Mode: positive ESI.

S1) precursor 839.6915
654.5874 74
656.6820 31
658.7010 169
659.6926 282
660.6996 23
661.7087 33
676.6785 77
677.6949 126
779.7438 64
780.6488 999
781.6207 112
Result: Tentative composition C47H97N2NaO6P+. A better scan would help confirm this. Retention 59.7 min.

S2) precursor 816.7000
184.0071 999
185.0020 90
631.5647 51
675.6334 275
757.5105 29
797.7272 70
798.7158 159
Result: Tentative composition C47H96N2O6P+. What was isolated is the M+1 isotope of that ion. Retention 60.0 min.

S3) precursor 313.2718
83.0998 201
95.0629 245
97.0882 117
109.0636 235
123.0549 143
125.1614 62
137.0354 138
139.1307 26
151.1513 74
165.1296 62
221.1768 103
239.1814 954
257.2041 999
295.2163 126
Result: Tentative composition C19H37O3+. A better scan would help confirm this. Some main peaks are unassigned, so the spectrum may be mixed. Retention 60.3 min.

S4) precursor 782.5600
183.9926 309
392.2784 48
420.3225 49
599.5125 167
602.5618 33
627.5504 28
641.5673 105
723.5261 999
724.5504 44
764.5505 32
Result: A weak lead: PC 34:1, C42H82NO8P, [M+Na]+. A better scan would help confirm this. (p = 0.69). Retention 58.9 min.
Peak formulas, by exact mass: 392.2784 C23H38NO4+

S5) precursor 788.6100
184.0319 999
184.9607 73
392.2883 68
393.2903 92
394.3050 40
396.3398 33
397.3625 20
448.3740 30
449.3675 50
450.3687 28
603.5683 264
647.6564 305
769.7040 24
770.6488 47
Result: Tentative composition C44H87NO8P+. Retention 59.9 min.

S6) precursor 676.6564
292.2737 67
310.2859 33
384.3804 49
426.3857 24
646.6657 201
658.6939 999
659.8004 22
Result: Ion formula C44H86NO3+; adduct and structure open. A better scan would help confirm this. Some main peaks are unassigned, so the spectrum may be mixed. Retention 60.1 min.

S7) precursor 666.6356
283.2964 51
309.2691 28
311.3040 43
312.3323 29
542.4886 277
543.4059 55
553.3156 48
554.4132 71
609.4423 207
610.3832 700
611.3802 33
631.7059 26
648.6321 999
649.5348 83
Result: Tentative composition C42H84NO4+. Retention 59.5 min.

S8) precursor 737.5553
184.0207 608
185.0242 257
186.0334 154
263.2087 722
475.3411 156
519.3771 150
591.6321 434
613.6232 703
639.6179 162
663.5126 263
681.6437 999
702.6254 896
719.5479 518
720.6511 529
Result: Tentative composition C42H78N2O6P+. A better scan would help confirm this. Some main peaks are unassigned, so the spectrum may be mixed. Retention 59.6 min.

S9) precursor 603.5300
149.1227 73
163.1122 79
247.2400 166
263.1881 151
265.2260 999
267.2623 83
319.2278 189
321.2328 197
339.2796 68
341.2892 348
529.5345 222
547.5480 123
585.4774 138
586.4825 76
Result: Ion formula C39H71O4+; adduct and structure open. A better scan would help confirm this. Retention 60.0 min.

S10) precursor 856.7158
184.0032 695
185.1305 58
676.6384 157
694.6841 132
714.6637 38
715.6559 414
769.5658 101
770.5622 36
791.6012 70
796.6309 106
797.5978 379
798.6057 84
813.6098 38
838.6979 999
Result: Tentative composition C50H98NO9+. A better scan would help confirm this. Retention 59.8 min.

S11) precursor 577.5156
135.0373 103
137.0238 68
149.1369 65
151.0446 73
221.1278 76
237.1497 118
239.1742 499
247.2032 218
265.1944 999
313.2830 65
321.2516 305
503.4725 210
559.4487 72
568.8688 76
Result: Tentative composition C37H69O4+. Retention 60.1 min.

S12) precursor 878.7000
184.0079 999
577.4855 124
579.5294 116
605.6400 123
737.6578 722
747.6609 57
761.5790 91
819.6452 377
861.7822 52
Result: Tentative composition C50H97NNaO9+. This ion alone may not settle the call. (p = 0.65). Retention 59.8 min.
Peak formulas, by exact mass: 737.6578 C44H90NaO6+ (C6H7NO3 lost) | 184.0079 C3H6NO8+

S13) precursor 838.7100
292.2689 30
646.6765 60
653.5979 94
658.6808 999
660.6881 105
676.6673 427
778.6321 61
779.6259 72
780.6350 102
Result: A weak lead: HexCer 44:2;O2, C50H95NO8, [M+H]+. A better scan would help confirm this. (p = 0.54). Retention 59.9 min.
Peak formulas, by exact mass: 658.6808 C45H88NO+ (C5H8O7 lost)

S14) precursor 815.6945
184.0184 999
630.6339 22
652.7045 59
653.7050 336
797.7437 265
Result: Tentative composition C47H96N2O6P+. Retention 59.0 min.

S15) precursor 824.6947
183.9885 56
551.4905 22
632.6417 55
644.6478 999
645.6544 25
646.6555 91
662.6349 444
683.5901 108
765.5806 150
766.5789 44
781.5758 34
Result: Tentative composition C49H94NO8+. A better scan would help confirm this. Retention 58.8 min.

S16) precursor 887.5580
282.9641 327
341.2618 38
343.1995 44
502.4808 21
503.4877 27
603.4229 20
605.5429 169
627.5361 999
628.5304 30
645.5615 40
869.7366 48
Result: Tentative composition C47H84O13P+. A better scan would help confirm this. Retention 59.8 min.

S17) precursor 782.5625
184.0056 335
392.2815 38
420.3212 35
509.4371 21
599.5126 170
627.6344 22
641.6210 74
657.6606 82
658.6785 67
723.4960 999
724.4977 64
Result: Tentative composition C42H82NNaO8P+. A better scan would help confirm this. Retention 60.0 min.

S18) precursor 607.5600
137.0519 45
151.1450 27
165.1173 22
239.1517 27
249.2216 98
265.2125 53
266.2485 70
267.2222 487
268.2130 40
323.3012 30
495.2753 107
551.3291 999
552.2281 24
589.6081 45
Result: Tentative composition C39H75O4+. A better scan would help confirm this. Retention 60.3 min.

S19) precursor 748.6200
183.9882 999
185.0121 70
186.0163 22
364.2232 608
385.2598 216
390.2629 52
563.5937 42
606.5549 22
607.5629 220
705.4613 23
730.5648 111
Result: Tentative composition C42H87NO7P+. A better scan would help confirm this. Retention 59.6 min.

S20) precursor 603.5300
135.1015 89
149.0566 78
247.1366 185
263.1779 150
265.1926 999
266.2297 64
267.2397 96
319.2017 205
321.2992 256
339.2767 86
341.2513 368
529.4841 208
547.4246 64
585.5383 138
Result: Ion formula C39H71O4+; adduct and structure open. A better scan would help confirm this. Retention 59.0 min.

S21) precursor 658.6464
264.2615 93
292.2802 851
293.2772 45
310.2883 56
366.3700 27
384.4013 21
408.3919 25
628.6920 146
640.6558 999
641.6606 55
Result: Ion formula C44H84NO2+; adduct and structure open. A better scan would help confirm this. Some main peaks are unassigned, so the spectrum may be mixed. Retention 60.2 min.

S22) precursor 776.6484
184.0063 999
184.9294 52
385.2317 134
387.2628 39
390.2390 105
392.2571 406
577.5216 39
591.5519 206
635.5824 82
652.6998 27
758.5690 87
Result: Tentative composition C44H91NO7P+. A better scan would help confirm this. Retention 59.8 min.

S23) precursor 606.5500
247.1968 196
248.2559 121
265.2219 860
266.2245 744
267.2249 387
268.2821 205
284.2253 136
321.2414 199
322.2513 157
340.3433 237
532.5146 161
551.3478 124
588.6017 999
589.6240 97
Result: Tentative composition C39H73O4+. What was isolated is the M+1 isotope of that ion. Retention 59.0 min.

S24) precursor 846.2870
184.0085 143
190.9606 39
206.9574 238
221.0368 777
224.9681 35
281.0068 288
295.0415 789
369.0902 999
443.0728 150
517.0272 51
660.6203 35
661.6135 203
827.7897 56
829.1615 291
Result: Reads as siloxane background ion. A better scan would help confirm this. (p = 0.93). Retention 60.5 min.

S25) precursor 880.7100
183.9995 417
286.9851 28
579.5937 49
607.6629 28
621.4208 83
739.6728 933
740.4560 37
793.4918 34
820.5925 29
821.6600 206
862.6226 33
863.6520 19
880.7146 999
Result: Likely the lipid PC O-44:4 (C52H98NO7P, [M+H]+). A better scan would help confirm this. (p = 0.86). Retention 60.4 min.
Peak formulas, by exact mass: 880.7146 precursor | 821.6600 C49H92NO6P+• | 183.9995 C3H7NO6P+

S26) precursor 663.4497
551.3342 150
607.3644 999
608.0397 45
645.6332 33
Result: Ion formula C42H64O4P+; adduct and structure open. A better scan would help confirm this. Some main peaks are unassigned, so the spectrum may be mixed. Retention 58.6 min.

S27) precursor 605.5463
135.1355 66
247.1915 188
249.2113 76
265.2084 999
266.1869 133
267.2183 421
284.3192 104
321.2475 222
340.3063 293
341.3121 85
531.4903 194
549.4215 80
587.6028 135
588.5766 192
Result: Tentative composition C39H73O4+. Retention 59.1 min.

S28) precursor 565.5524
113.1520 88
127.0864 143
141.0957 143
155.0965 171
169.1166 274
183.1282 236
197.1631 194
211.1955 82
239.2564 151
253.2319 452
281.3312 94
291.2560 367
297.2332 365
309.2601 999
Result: Tentative composition C37H73O3+. This ion alone may not settle the call. Some main peaks are unassigned, so the spectrum may be mixed. Retention 60.2 min.

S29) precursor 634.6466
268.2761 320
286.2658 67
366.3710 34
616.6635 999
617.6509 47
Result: Tentative composition C42H84NO2+. A better scan would help confirm this. Some main peaks are unassigned, so the spectrum may be mixed. Retention 59.9 min.

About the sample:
Organism or sample type: Homo sapiens
Mass spectrometer: LTQ Orbitrap Velos
Preparation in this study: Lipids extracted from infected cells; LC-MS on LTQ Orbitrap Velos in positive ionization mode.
Run details: strain: 2B4; treatment: mock infection; method: lipidomics, positive ionization, LTQ Orbitrap Velos; time: 48 h post-infection; dose: MOI 5; material: cells
Project: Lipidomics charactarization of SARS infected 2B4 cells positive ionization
